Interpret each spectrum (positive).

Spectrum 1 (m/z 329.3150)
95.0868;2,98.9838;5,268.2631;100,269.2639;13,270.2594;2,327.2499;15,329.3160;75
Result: C19H41N2O2+; most likely C19H40N2O2 as [M+H]+. No structure assigned. This scan alone may not settle the call. Estimated probability 0.90. Retention 331 s.
Possible structures for C19H40N2O2 [M+H]+ (probability): N,N-dimethyl-3-(tetradecanoylamino)propan-1-amine oxide, CCCCCCCCCCCCCC(=O)NCCC[N+](C)(C)[O-] 0.42; other 0.58
Peak assignments: 329.3160 C19H41N2O2+ precursor; 268.2631 C17H34NO+ loss of C2H7NO

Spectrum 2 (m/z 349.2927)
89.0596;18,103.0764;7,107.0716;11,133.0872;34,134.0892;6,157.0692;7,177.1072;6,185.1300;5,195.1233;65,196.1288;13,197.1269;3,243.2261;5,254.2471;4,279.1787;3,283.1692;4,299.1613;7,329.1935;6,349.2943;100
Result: C19H41O5+; most likely C19H40O5 as [M+H]+. No structure assigned. This scan alone may not settle the call. Estimated probability 0.88. Retention 333 s.
Possible structures for C19H40O5 [M+H]+ (probability): 2-[2-[2-(2-undecoxyethoxy)ethoxy]ethoxy]ethanol, CCCCCCCCCCCOCCOCCOCCOCCO 0.31; 2-[2-[2-[2-(2-methyldecoxy)ethoxy]ethoxy]ethoxy]ethanol, CCCCCCCCC(C)COCCOCCOCCOCCO 0.03; other 0.66
Peak assignments: 349.2943 C19H41O5+ precursor; 195.1233 C8H19O5+; 103.0764 C5H11O2+

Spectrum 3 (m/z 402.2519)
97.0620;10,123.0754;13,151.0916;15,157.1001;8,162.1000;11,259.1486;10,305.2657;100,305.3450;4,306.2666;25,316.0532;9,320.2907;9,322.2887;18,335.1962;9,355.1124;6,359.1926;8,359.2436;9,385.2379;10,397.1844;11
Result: C17H40NO7S+; most likely C17H36O7S as [M+NH4]+. No structure assigned. This scan alone may not settle the call. Estimated probability 0.80. Retention 333 s.
Possible structures for C17H36O7S [M+NH4]+ (probability): 2-[2-(2-undecoxyethoxy)ethoxy]ethyl hydrogen sulfate, CCCCCCCCCCCOCCOCCOCCOS(=O)(=O)O 0.34; other 0.66
Peak assignments: 305.2657 C17H37O4+ loss of H3NO3S; 157.1001 C12H13+

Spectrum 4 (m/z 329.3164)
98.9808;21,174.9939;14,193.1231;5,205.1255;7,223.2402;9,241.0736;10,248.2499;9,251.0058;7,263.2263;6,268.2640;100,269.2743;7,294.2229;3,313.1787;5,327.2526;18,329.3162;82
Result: C19H41N2O2+; most likely C19H40N2O2 as [M+H]+. No structure assigned. This scan alone may not settle the call. Estimated probability 0.90. Retention 333 s.
Possible structures for C19H40N2O2 [M+H]+ (probability): N,N-dimethyl-3-(tetradecanoylamino)propan-1-amine oxide, CCCCCCCCCCCCCC(=O)NCCC[N+](C)(C)[O-] 0.42; other 0.58
Peak assignments: 329.3162 C19H41N2O2+ precursor; 268.2640 C17H34NO+ loss of C2H7NO; 223.2402 C16H31+

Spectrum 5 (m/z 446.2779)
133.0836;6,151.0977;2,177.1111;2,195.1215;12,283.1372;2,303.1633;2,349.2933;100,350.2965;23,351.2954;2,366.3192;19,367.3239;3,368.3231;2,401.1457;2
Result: Tentatively CCCCCCCCCCCOCCOCCOCCOCCOS(=O)(=O)O or a related isomer (C19H40O8S, [M+NH4]+). Likely class: Organic sulfuric acids and derivatives. Estimated probability 0.60. Retention 335 s.
Possible structures for C19H40O8S [M+NH4]+ (probability): CCCCCCCCCCCOCCOCCOCCOCCOS(=O)(=O)O 0.60; other 0.40
Peak assignments: 349.2933 C19H41O5+ loss of H3NO3S

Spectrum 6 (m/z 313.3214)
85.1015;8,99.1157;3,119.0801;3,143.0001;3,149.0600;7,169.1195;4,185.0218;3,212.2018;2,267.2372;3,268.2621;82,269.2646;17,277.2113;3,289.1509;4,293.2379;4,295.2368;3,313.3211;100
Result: C19H41N2O+; most likely C19H40N2O as [M+H]+. No structure assigned. This scan alone may not settle the call. Estimated probability 0.81. Retention 335 s.
Possible structures for C19H40N2O [M+H]+ (probability): N-[3-(dimethylamino)propyl]tetradecanamide, CCCCCCCCCCCCCC(=O)NCCCN(C)C 0.11; other 0.89
Peak assignments: 313.3211 C19H41N2O+ precursor; 268.2621 C17H34NO+ loss of C2H7N; 85.1015 C6H13+

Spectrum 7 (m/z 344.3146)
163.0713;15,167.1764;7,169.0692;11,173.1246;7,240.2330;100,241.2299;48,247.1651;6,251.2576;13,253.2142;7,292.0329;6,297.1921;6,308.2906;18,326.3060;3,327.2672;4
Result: The ion is C20H42NO3+. Retention 336 s.

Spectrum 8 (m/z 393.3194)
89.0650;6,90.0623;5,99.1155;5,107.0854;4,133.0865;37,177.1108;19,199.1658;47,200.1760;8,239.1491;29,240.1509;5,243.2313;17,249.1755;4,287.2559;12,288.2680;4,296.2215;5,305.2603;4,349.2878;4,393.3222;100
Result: C21H45O6+; most likely C21H44O6 as [M+H]+. No structure assigned. This scan alone may not settle the call. Estimated probability 0.88. Retention 337 s.
Possible structures for C21H44O6 [M+H]+ (probability): 2-[2-[2-[2-(2-undecoxyethoxy)ethoxy]ethoxy]ethoxy]ethanol, CCCCCCCCCCCOCCOCCOCCOCCOCCO 0.31; CCCCCCCC(C)CCOCCOCCOCCOCCOCCO 0.07; CCCCCCC(C)CCCOCCOCCOCCOCCOCCO 0.04; CCCC(C)CCCCCCOCCOCCOCCOCCOCCO 0.04; other 0.54
Peak assignments: 393.3222 C21H45O6+ precursor; 287.2559 C17H35O3+; 243.2313 C15H31O2+; 239.1491 C10H23O6+; 107.0854 C8H11+; 99.1155 C7H15+

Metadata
Source: Homo sapiens
MS platform: maXis
Preparation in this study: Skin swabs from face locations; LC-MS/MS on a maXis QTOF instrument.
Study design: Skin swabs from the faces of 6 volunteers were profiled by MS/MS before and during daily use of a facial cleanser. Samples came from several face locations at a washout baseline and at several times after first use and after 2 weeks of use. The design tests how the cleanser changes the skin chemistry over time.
Run details: treatment: Colgate facial cleanser; time: day 14, 84 hours after use; material: facial skin swab
Dataset: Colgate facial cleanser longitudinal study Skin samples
Tags: Facial cleanser, skin, temporal
MassIVE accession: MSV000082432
